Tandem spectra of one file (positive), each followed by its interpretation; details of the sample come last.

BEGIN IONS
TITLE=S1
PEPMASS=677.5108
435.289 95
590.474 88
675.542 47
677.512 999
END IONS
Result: Ion formula C42H70NaO5+; adduct and structure open. Another ion of the same compound would help confirm this. tR 10.8 min.

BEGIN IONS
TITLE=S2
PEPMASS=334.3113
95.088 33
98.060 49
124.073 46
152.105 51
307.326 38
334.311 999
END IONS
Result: Ion formula C22H40NO+; adduct and structure open. tR 9.6 min.

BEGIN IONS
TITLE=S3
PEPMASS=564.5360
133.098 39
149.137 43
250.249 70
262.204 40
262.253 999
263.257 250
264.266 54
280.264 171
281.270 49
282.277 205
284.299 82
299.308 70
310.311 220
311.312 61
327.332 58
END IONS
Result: A weak lead: Cer 36:2;O2, C36H69NO3, [M+H]+. This scan alone may not settle the call. Confidence 0.53. tR 11.6 min.
Peak formulas, by exact mass: 310.311 C20H40NO+; 282.277 C18H36NO+; 280.264 C18H34NO+; 262.253 C18H32N+

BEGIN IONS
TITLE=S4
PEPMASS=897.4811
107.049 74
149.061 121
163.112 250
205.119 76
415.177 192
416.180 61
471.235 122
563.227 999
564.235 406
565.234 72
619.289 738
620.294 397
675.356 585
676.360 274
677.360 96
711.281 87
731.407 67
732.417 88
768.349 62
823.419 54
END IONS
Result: Tentative composition C53H69O12+. Confidence 0.57. tR 11.2 min.
Structure candidates for C53H68O12 [M+H]+, most likely first: 0.14 CC(C)(C)c1cc(CCC(=O)OCC(COC(=O)CCc2ccc(O)cc2)(COC(=O)CCc2ccc(O)cc2)COC(=O)CCc2cc(C(C)(C)C)c(O)c(C(C)(C)C)c2)ccc1O (in silico); 0.86 not listed
Peak formulas, by exact mass: 731.407 C51H55O4+; 711.281 C41H43O11+; 675.356 C40H51O9+; 620.294 C36H44O9+•; 619.289 C36H43O9+; 564.235 C32H36O9+•; 563.227 C32H35O9+; 471.235 C27H35O7+; 415.177 C23H27O7+; 163.112 C11H15O+; 107.049 C7H7O+

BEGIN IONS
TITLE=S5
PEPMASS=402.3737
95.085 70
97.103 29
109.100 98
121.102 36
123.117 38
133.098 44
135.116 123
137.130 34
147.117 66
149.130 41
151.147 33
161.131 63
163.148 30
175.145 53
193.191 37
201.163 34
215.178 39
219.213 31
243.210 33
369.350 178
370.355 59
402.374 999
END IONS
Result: Likely formula C27H47NO ([M+H]+, ion C27H48NO+). tR 10.7 min.

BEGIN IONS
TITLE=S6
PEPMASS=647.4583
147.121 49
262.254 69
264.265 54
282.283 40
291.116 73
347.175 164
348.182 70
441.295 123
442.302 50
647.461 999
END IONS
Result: Ion formula C42H64O3P+; adduct and structure open. This scan alone may not settle the call. tR 13.0 min.

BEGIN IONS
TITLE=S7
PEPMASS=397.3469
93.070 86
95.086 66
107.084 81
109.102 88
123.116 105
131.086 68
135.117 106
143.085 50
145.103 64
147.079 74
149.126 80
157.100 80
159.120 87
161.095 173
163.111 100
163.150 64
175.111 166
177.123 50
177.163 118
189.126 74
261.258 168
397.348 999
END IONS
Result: Likely formula C28H44O ([M+H]+, ion C28H45O+). Confidence 0.73. tR 10.8 min.
Structure candidates for C28H44O [M+H]+, most likely first: 0.08 CC(C)C(C)CCC(C)C1CCC2C3C=CC4=CC(=O)CCC4(C)C3CCC12C (in silico); 0.07 CCC(C)CCCC(C)C1CCC2C3=CCC4=CC(=O)CCC4(C)C3CCC21C; 0.06 campesta-3,5-dien-7-one, CC(C)C(C)CCC(C)C1CCC2C3C(=O)C=C4C=CCCC4(C)C3CCC12C; 0.79 not listed
Peak formulas, by exact mass: 397.348 C28H45O+ (precursor); 261.258 C19H33+; 189.126 C13H17O+; 177.163 C13H21+; 175.111 C12H15O+; 163.111 C11H15O+; 161.095 C11H13O+; 157.100 C12H13+; 147.079 C10H11O+; 143.085 C11H11+; 135.117 C10H15+; 131.086 C10H11+; 123.116 C9H15+; 109.102 C8H13+; 95.086 C7H11+; 93.070 C7H9+

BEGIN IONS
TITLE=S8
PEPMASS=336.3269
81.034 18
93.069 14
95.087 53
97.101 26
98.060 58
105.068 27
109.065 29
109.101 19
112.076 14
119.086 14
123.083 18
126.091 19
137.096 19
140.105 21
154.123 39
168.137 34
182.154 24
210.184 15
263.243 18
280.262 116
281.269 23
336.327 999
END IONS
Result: Probably FA 18:2 amide of isobutylamine, C22H41NO, as [M+H]+. Confidence 0.88. tR 9.5 min.
Peak formulas, by exact mass: 336.327 C22H42NO+ (precursor); 280.262 C18H34NO+ (C4H8 lost); 210.184 C13H24NO+; 182.154 C11H20NO+; 168.137 C10H18NO+; 154.123 C9H16NO+; 137.096 C9H13O+; 126.091 C7H12NO+; 119.086 C9H11+; 112.076 C6H10NO+; 109.101 C8H13+; 109.065 C7H9O+; 98.060 C5H8NO+; 97.101 C7H13+; 93.069 C7H9+; 81.034 C5H5O+

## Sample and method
Organism: Homo sapiens
MS platform: maXis
Study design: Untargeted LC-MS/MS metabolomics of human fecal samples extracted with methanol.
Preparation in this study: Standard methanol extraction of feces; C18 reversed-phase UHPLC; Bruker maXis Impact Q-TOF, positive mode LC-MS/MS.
Extract: methanol
Method: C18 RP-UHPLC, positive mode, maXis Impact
Material: feces
Study: DDW fecal samples
Accession: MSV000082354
